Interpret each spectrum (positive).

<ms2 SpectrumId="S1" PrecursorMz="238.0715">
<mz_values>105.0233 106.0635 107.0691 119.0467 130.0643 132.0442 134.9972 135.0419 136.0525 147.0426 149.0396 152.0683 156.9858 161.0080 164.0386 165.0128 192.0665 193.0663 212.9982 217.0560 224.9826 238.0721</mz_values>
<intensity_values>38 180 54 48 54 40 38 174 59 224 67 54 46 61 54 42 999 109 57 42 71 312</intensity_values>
<label>"" "" "" "" "C9H8N+" "C8H6NO+" "" "" "" "C9H7O2+ loss of C2H5NO3" "" "" "" "" "" "" "C10H10NO3+ loss of CH2O2" "" "" "" "" "precursor"</label>
</ms2>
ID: C11H12NO5+; most likely C11H11NO5 as [M+H]+. No structure assigned. Estimated probability 0.76. Eluted at 1.6 min.

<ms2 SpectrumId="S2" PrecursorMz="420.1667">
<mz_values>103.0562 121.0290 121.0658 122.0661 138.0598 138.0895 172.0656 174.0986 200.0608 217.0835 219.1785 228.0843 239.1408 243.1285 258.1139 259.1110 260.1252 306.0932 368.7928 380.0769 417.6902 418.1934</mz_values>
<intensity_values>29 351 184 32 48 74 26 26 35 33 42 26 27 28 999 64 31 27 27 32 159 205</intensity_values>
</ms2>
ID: Losses from the precursor: C6H10O5 to 258.1139. Low-mass fragments fit 121.0658 C8H9O+. Formula: undetermined. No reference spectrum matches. Eluted at 2.2 min.

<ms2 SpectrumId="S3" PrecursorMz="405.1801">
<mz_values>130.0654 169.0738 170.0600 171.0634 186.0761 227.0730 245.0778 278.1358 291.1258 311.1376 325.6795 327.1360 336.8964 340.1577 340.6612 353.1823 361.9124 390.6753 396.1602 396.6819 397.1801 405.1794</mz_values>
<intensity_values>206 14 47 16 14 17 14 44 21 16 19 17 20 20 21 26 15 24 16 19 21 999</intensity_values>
<label>"C9H8N+" "" "C11H8NO+" "" "C8H12NO4+" "" "" "" "" "C18H19N2O3+ loss of C6H6O" "" "" "" "" "" "" "" "" "" "" "" "precursor"</label>
</ms2>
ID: C24H25N2O4+; most likely C24H24N2O4 as [M+H]+. No structure assigned. A better scan would help confirm this. Estimated probability 0.77. Eluted at 4.5 min.

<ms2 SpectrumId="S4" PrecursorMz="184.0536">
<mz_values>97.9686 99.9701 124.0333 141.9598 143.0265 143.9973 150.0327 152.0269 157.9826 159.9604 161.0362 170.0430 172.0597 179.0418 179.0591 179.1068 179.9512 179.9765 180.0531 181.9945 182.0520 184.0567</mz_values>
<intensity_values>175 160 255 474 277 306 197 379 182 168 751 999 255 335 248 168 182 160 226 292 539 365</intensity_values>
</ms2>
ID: Losses from the precursor: CH4O to 152.0269, C2H4O2 to 124.0333. Formula: undetermined. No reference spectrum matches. Eluted at 7.6 min.

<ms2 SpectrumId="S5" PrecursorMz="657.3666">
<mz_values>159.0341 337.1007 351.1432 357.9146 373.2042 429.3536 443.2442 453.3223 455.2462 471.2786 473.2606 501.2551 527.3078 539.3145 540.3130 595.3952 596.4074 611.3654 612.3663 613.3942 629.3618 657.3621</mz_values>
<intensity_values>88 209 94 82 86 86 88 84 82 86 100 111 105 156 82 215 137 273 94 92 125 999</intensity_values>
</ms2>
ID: Losses from the precursor: CH2O2 to 611.3654. Formula: undetermined. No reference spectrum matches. Eluted at 8.7 min.

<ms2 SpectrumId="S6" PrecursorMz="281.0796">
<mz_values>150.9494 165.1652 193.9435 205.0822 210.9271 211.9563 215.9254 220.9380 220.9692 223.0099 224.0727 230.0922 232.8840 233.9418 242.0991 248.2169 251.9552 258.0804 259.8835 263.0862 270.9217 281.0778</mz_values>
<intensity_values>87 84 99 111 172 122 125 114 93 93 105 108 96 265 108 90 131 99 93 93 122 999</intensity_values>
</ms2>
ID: Composition C15H14NaO4+; not identified further. Another ion of the same compound would help confirm this. Eluted at 9.3 min.

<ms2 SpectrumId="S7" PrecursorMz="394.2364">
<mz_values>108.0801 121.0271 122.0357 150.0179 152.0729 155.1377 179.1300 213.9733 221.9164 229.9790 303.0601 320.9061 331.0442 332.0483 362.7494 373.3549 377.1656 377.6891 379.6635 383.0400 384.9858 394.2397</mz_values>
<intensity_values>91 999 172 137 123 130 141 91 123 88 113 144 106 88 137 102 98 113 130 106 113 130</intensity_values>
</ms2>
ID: Candidate ion formulas, none certain: C25H32NO3+ (33% of fragment height). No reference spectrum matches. Eluted at 9.8 min.

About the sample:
Source: Citrus sinensis
MS platform: maXis 4G
Study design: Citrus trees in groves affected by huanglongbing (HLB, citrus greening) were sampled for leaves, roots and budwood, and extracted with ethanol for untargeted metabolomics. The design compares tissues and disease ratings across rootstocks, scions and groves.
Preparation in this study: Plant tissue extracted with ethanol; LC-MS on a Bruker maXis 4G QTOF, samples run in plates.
Sample: strain: Parson Brown; health: Sick; genotype: rootstock: Sour Orange; material: Roots; hlb disease rating: 4.5
Project: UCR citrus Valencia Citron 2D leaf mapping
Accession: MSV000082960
